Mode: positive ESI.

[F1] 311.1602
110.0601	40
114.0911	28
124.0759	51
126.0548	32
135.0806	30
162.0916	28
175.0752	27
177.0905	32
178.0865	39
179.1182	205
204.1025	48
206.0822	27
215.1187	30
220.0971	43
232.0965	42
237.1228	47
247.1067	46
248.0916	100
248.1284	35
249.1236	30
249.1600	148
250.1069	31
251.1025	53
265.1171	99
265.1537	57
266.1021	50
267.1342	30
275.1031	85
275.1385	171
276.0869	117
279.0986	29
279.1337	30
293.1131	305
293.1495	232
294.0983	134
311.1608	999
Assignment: Best ion formula, uncertain: C15H23N2O5+. Estimated probability 0.65. tR 162 s.
Assigned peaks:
- 110.0601 C6H8NO+
- 114.0911 C6H12NO+
- 124.0759 C7H10NO+
- 126.0548 C6H8NO2+
- 135.0806 C9H11O+
- 162.0916 C10H12NO+
- 175.0752 C11H11O2+
- 177.0905 C11H13O2+
- 178.0865 C10H12NO2+
- 179.1182 C10H15N2O+
- 204.1025 C12H14NO2+
- 206.0822 C11H12NO3+
- 215.1187 C13H15N2O+ loss of C2H8O4
- 220.0971 C12H14NO3+ loss of C3H9NO2
- 232.0965 C13H14NO3+ loss of C2H9NO2
- 237.1228 C12H17N2O3+ loss of C3H6O2
- 248.0916 C13H14NO4+ loss of C2H9NO
- 248.1284 C14H18NO3+ loss of CH5NO2
- 249.1236 C13H17N2O3+ loss of C2H6O2
- 249.1600 C14H21N2O2+ loss of CH2O3
- 250.1069 C13H16NO4+ loss of C2H7NO
- 251.1025 C12H15N2O4+ loss of C3H8O
- 266.1021 C13H16NO5+ loss of C2H7N
- 267.1342 C13H19N2O4+ loss of C2H4O
- 275.1385 C15H19N2O3+ loss of 2 H2O
- 279.1337 C14H19N2O4+ loss of CH4O
- 293.1495 C15H21N2O4+ loss of H2O
- 311.1608 precursor

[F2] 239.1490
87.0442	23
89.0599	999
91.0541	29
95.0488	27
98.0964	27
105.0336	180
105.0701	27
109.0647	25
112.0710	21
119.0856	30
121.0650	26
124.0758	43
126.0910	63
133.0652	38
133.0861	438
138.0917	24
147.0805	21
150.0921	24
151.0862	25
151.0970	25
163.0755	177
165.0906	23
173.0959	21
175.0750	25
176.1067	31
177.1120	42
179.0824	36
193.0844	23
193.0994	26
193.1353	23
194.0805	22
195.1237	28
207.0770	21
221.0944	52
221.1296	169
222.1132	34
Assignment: Tentatively pentaethylene glycol, OCCOCCOCCOCCOCCO or a related isomer (C10H22O6, [M+H]+). A better scan would help confirm this. Estimated probability 0.54. tR 160 s.
Possible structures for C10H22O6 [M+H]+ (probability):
- pentaethylene glycol, OCCOCCOCCOCCOCCO 0.35
- something else 0.65
Assigned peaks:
- 89.0599 C4H9O2+
- 105.0336 C7H5O+
- 133.0861 C6H13O3+
- 177.1120 C8H17O4+ loss of C2H6O2

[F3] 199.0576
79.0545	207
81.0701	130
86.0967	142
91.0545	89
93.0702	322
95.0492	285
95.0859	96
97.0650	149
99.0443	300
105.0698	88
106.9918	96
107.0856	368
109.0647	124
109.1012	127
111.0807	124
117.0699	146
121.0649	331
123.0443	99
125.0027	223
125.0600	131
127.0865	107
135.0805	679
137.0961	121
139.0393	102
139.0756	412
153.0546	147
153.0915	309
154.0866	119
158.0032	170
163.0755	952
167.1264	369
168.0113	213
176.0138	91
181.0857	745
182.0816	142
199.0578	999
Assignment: By mass alone: 99.0443 C5H7O2+, 97.0650 C6H9O+. tR 159 s.

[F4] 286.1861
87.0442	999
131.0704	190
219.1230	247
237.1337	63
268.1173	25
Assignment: Likely formula C11H24O7 ([M+NH4]+, ion C11H28NO7+). Estimated probability 0.71. tR 167 s.
Possible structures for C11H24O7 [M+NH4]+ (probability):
- COC(O)COCCOCCOCCOCCO 0.15
- something else 0.85
Assigned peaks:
- 87.0442 C4H7O2+
- 131.0704 C6H11O3+
- 219.1230 C10H19O5+ loss of CH9NO2
- 237.1337 C10H21O6+ loss of CH7NO

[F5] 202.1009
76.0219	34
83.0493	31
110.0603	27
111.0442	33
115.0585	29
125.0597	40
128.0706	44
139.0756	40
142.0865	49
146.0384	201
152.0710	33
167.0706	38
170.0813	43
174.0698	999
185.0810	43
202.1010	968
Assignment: Likely formula C8H15N3OS ([M+H]+, ion C8H16N3OS+). A better scan would help confirm this. Estimated probability 0.76. tR 171 s.
Assigned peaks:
- 146.0384 C4H8N3OS+ loss of C4H8
- 174.0698 C6H12N3OS+ loss of C2H4
- 202.1010 precursor

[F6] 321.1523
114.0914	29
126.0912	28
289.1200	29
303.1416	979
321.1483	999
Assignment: Candidate ion formulas, none certain: C18H25O3S+ (50% of fragment height); C12H26NaO8+ (50% of fragment height). Mass differences fit H2O to 303.1416. tR 165 s.

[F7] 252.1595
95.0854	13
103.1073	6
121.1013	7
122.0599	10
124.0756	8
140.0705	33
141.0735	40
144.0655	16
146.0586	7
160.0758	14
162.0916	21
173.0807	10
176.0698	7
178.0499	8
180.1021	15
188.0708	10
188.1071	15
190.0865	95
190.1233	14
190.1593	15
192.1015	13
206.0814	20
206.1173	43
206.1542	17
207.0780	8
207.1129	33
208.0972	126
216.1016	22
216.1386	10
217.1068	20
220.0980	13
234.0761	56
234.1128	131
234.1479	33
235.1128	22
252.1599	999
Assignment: Best ion formula, uncertain: C14H22NO3+. Estimated probability 0.81. tR 168 s.
Assigned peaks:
- 95.0854 C7H11+
- 121.1013 C9H13+
- 122.0599 C7H8NO+
- 124.0756 C7H10NO+
- 140.0705 C7H10NO2+
- 144.0655 C6H10NO3+
- 162.0916 C10H12NO+ loss of C4H10O2
- 180.1021 C10H14NO2+ loss of C4H8O
- 188.1071 C12H14NO+ loss of C2H8O2
- 190.0865 C11H12NO2+ loss of C3H10O
- 190.1233 C12H16NO+ loss of C2H6O2
- 190.1593 C13H20N+ loss of CH2O3
- 192.1015 C11H14NO2+ loss of C3H8O
- 206.1173 C12H16NO2+ loss of C2H6O
- 206.1542 C13H20NO+ loss of CH2O2
- 208.0972 C11H14NO3+ loss of C3H8
- 216.1386 C14H18NO+ loss of 2 H2O
- 252.1599 precursor

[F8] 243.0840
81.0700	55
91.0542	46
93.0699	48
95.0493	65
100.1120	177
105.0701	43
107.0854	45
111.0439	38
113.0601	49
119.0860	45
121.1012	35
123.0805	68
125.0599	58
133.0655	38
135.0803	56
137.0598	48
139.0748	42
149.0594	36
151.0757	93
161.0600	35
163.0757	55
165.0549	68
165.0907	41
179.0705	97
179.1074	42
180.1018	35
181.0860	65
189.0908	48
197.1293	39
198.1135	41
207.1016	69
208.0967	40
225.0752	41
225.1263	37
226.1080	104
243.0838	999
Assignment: The ion is C9H16NaO6+. Another ion of the same compound would help confirm this. tR 158 s.

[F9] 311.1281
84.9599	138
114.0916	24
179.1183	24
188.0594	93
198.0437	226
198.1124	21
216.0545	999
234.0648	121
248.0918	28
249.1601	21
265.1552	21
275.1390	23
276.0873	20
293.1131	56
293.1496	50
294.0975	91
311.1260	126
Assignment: Best ion formula, uncertain: C19H19O4+. The call may need more than this one scan. Much of the strong signal is not assigned to this ion. tR 164 s.

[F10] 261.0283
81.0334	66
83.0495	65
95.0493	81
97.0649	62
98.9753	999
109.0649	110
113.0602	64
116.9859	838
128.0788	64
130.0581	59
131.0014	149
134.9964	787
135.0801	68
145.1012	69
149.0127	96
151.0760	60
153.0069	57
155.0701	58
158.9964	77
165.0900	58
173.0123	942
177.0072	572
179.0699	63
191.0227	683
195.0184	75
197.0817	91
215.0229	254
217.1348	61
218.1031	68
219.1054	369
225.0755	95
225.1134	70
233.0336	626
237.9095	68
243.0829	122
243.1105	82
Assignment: Reads as calcium adduct ion (CaC8H13O7+). Estimated probability 0.82. tR 159 s.

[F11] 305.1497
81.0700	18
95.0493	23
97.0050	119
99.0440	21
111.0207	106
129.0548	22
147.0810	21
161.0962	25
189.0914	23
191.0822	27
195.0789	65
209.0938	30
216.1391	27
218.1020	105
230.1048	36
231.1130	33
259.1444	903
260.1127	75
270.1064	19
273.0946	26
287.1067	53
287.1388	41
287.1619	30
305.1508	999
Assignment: Best ion formula, uncertain: C16H21N2O4+. A better scan would help confirm this. Estimated probability 0.88. tR 160 s.
Assigned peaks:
- 259.1444 C15H19N2O2+ loss of CH2O2
- 287.1388 C16H19N2O3+ loss of H2O
- 305.1508 precursor

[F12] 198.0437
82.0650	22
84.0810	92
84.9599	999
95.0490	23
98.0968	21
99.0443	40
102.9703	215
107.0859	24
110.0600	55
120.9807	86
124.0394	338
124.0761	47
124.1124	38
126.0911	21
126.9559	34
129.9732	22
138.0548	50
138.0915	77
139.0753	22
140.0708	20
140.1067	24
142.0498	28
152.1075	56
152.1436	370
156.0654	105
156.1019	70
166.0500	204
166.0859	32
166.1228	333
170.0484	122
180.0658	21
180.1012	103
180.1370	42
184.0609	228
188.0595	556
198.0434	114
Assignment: Reads as calcium adduct ion (CaC7H12NO3+). Estimated probability 0.66. tR 165 s.

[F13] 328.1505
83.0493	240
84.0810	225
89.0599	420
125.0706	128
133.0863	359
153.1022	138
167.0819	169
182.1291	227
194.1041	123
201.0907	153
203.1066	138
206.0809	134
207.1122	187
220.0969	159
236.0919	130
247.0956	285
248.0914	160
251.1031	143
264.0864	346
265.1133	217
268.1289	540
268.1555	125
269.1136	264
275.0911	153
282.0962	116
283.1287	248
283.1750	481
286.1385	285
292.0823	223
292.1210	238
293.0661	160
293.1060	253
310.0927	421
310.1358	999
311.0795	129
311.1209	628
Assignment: Best ion formula, uncertain: C14H22N3O6+. Another ion of the same compound would help confirm this. Estimated probability 0.66. tR 161 s.
Assigned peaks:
- 83.0493 C5H7O+
- 84.0810 C5H10N+
- 89.0599 C4H9O2+
- 125.0706 C6H9N2O+
- 133.0863 C6H13O3+
- 153.1022 C8H13N2O+
- 167.0819 C8H11N2O2+
- 182.1291 C9H16N3O+
- 201.0907 C13H13O2+
- 203.1066 C13H15O2+
- 206.0809 C11H12NO3+
- 207.1122 C11H15N2O2+
- 220.0969 C12H14NO3+
- 236.0919 C12H14NO4+ loss of C2H8N2O2
- 247.0956 C12H13N3O3+•
- 248.0914 C13H14NO4+ loss of CH8N2O2
- 251.1031 C12H15N2O4+ loss of C2H7NO2
- 264.0864 C13H14NO5+ loss of CH8N2O
- 268.1289 C12H18N3O4+ loss of C2H4O2
- 269.1136 C12H17N2O5+ loss of C2H5NO
- 283.1287 C13H19N2O5+ loss of CH3NO

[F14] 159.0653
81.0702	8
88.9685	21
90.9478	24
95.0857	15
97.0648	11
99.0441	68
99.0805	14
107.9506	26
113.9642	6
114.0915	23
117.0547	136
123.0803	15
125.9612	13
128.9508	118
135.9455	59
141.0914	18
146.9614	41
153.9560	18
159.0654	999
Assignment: Likely formula C7H10O4 ([M+H]+, ion C7H11O4+). tR 157 s.

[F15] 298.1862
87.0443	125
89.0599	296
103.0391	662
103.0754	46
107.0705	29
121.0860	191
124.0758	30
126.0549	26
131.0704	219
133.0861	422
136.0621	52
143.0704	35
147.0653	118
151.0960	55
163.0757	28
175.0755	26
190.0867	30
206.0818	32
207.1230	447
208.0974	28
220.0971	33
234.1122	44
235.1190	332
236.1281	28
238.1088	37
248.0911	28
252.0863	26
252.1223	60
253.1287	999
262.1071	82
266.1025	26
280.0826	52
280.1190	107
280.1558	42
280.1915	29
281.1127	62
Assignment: Likely formula C12H24O7 ([M+NH4]+, ion C12H28NO7+). Estimated probability 0.80. tR 155 s.
Possible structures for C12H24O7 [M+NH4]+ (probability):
- CCOC(=O)COCCOCCOCCOCCO 0.26
- something else 0.74
Assigned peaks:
- 87.0443 C4H7O2+
- 89.0599 C4H9O2+
- 103.0391 C4H7O3+
- 103.0754 C5H11O2+
- 121.0860 C5H13O3+
- 131.0704 C6H11O3+
- 133.0861 C6H13O3+
- 147.0653 C6H11O4+
- 151.0960 C6H15O4+
- 207.1230 C9H19O5+ loss of C3H9NO2
- 253.1287 C10H21O7+ loss of C2H7N

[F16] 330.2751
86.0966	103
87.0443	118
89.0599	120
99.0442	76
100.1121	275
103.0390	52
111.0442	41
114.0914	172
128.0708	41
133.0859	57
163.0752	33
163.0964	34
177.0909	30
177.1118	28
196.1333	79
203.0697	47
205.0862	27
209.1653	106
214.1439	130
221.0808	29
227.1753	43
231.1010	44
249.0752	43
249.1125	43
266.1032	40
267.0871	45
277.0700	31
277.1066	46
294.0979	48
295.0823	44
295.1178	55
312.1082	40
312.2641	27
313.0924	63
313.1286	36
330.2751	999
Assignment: Best ion formula, uncertain: C17H36N3O3+. Estimated probability 0.75. tR 166 s.
Assigned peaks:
- 86.0966 C5H12N+
- 87.0443 C4H7O2+
- 99.0442 C5H7O2+
- 100.1121 C6H14N+
- 103.0390 C4H7O3+
- 111.0442 C6H7O2+
- 114.0914 C6H12NO+
- 128.0708 C6H10NO2+
- 163.0752 C10H11O2+
- 177.0909 C11H13O2+
- 214.1439 C11H20NO3+
- 227.1753 C12H23N2O2+
- 312.2641 C17H34N3O2+ loss of H2O
- 330.2751 precursor

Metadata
Source given for the study: environmental samples
MS platform: Q Exactive
Run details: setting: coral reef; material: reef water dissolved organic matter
Dataset: Moorea2021 Diel PearlJam Recharge
